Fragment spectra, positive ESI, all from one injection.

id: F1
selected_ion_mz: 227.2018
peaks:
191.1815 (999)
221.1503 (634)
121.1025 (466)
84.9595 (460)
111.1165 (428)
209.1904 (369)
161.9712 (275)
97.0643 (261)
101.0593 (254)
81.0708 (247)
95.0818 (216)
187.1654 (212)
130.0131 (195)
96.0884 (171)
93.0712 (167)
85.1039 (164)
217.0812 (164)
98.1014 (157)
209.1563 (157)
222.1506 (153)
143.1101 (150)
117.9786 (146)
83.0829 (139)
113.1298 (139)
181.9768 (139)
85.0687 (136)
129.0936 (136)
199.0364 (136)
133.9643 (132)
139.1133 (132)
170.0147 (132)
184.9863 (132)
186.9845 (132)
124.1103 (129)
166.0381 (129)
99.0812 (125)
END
C14H27O2+; most likely C14H26O2 as [M+H]+. No structure assigned. Much of the strong signal is not assigned to this ion. It comes off at 5.4 min.

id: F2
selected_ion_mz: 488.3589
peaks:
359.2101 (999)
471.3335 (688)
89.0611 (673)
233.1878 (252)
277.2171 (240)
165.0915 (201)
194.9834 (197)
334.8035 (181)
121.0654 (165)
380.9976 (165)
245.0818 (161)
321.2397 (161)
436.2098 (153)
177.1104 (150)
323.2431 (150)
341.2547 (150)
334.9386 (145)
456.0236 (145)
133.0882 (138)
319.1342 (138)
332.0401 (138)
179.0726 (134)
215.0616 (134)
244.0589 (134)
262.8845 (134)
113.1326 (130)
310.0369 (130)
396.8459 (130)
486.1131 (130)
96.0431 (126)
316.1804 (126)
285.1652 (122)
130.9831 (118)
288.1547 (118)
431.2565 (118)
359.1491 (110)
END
Ion formula probably C26H50NO7+. Much of the strong signal is not assigned to this ion. It comes off at 5.6 min.

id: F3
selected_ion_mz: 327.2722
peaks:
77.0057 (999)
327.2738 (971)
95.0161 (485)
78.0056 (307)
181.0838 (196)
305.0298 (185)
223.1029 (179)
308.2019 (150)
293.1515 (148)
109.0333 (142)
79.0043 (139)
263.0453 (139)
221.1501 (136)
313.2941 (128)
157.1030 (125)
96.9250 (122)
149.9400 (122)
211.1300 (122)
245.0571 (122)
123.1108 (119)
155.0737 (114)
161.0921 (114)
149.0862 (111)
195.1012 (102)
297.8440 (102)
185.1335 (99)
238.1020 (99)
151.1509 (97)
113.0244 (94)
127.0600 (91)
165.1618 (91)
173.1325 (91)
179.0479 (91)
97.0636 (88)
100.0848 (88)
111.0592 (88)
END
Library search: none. No confident formula. Small ions: 113.0244 C5H5O3+. It comes off at 5.6 min.

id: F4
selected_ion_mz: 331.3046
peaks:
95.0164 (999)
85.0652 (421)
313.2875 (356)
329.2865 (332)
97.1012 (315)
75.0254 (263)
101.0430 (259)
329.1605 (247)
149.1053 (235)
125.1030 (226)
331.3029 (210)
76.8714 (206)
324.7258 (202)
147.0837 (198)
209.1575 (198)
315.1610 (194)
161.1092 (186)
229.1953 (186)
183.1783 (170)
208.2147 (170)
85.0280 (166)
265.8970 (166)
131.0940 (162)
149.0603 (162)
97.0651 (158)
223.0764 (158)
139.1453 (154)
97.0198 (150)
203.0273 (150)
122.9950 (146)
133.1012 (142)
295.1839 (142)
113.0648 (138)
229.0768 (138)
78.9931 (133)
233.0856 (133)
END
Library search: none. No confident formula. Small ions: 97.1012 C7H13+, 97.0651 C6H9O+, 85.0652 C5H9O+, 85.0280 C4H5O2+. It comes off at 5.6 min.

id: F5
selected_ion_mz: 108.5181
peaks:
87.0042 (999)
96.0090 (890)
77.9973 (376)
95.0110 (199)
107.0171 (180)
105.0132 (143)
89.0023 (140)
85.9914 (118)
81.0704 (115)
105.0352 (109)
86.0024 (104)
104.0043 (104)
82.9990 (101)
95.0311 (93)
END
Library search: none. No confident formula. It comes off at 5.4 min.

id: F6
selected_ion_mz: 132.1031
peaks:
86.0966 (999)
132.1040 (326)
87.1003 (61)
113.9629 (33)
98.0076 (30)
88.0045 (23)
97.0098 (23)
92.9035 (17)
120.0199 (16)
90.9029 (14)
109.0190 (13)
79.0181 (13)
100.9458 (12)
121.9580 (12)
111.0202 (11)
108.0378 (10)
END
C6H14NO2+; most likely C6H13NO2 as [M+H]+. No structure assigned. A better scan would help confirm this. (p = 0.91). It comes off at 5.5 min.
Annotated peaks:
86.0966: C5H12N+ (CH2O2 lost)
Structure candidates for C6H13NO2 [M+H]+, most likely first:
Leucine, CC(C)CC(N)C(=O)O: 0.47
Isoleucine, CCC(C)C(N)C(=O)O: 0.06
other: 0.47

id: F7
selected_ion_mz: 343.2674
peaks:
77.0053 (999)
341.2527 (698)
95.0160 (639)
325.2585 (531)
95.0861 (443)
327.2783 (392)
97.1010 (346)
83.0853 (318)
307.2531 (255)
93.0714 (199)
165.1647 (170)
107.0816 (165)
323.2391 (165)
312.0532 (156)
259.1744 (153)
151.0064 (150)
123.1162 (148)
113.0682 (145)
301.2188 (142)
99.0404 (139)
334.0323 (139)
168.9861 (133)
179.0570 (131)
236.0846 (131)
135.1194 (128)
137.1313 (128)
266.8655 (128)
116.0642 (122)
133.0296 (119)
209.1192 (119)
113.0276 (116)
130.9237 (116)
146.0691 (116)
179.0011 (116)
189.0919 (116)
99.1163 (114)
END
Ion formula probably C20H39O2S+. It comes off at 5.3 min.

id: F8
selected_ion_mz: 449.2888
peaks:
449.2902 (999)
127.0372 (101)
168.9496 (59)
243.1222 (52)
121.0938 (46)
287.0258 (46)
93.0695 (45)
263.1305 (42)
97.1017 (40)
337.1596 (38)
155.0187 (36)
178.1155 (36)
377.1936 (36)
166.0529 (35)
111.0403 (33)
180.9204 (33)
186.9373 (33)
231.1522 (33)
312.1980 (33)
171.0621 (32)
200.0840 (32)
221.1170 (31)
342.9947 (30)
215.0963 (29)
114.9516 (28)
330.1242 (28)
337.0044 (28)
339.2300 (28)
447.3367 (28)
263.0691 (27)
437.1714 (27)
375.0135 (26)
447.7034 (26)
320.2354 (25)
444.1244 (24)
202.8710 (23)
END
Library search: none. No confident formula. Small ions: 97.1017 C7H13+, 93.0695 C7H9+. It comes off at 5.6 min.

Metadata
Mass spectrometer: maXis
Run type: blank
Project: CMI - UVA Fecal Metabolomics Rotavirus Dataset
Tags: CMI, GNPS, Fecal, Metabolomics
Accession: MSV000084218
